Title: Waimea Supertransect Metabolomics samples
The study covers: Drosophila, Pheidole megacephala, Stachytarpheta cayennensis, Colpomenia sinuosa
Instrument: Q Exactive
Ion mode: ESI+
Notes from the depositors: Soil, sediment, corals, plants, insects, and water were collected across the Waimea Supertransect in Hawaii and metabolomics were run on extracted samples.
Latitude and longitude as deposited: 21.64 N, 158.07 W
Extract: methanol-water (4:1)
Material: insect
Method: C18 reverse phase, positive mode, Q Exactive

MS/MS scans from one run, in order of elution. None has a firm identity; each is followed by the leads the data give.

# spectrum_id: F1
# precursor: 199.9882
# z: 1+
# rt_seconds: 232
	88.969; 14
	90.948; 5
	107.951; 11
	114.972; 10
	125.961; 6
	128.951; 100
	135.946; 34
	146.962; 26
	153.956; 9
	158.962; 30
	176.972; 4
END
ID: Likely inorganic or metal-containing ion.

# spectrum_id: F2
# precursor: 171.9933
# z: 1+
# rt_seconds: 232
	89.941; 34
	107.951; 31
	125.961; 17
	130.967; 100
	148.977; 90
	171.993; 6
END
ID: Likely inorganic or metal-containing ion.

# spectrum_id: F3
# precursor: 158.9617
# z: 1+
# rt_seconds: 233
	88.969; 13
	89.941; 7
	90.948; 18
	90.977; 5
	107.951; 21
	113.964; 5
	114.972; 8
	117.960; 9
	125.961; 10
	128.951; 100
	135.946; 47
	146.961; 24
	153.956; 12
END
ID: Likely inorganic or metal-containing ion.

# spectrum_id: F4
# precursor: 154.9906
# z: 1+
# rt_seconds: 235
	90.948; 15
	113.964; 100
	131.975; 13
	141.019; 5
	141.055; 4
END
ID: Probably not a sample metabolite as such: iron adduct ion, FeC4H7N2O+.

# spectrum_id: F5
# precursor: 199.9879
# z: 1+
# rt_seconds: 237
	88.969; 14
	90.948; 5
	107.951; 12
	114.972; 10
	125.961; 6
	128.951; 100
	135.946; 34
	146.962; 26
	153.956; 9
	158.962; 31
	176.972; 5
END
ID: Likely inorganic or metal-containing ion.

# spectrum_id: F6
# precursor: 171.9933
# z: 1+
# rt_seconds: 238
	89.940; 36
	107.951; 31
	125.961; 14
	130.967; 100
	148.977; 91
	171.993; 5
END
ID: Likely inorganic or metal-containing ion.

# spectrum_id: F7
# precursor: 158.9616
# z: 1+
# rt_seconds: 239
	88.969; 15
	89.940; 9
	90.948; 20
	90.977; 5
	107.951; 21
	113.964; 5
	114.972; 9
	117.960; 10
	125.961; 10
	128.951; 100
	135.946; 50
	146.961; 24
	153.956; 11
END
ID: Likely inorganic or metal-containing ion.

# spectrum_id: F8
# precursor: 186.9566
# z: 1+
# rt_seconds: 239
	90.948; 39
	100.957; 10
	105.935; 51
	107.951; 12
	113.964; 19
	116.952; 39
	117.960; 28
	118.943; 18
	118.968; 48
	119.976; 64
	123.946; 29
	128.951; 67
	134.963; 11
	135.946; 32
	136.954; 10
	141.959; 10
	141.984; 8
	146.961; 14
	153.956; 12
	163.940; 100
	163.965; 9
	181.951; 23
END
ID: Likely inorganic or metal-containing ion.

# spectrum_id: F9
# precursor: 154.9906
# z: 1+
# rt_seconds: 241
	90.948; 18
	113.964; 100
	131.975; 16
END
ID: Probably not a sample metabolite as such: iron adduct ion, FeC4H7N2O+.

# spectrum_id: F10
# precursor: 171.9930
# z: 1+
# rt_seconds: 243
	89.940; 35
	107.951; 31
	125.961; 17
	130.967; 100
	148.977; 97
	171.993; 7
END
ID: Likely inorganic or metal-containing ion.

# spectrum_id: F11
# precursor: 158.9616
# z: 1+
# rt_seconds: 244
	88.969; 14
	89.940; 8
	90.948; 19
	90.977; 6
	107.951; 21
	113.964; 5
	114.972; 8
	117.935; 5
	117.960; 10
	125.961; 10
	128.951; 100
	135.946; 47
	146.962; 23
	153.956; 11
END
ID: Likely inorganic or metal-containing ion.

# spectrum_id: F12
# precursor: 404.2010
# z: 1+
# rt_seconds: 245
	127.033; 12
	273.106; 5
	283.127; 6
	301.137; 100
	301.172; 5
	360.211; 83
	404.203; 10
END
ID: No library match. Formula candidates: C21H30N3O3S+, score 0.79. The first would be C21H29N3O3S as [M+H]+. Under C21H30N3O3S+: fragment formulas: 360.211 C20H30N3OS+, 301.172 C21H21N2+, 301.137 C17H21N2OS+, 283.127 C17H19N2S+, 273.106 C15H17N2OS+, 127.033 C5H7N2S+.

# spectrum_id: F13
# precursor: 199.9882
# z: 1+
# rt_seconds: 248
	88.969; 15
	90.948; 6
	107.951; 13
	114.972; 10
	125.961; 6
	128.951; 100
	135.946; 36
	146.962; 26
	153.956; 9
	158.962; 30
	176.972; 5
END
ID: Likely inorganic or metal-containing ion.

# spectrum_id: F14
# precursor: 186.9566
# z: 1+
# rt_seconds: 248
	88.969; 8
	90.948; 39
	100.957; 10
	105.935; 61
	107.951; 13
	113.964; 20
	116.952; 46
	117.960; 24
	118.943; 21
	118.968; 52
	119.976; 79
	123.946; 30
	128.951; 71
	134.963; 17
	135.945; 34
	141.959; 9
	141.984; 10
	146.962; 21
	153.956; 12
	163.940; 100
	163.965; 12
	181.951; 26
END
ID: Likely inorganic or metal-containing ion.

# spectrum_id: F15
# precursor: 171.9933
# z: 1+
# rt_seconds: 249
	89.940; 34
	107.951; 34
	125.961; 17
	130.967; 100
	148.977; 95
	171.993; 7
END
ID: Likely inorganic or metal-containing ion.
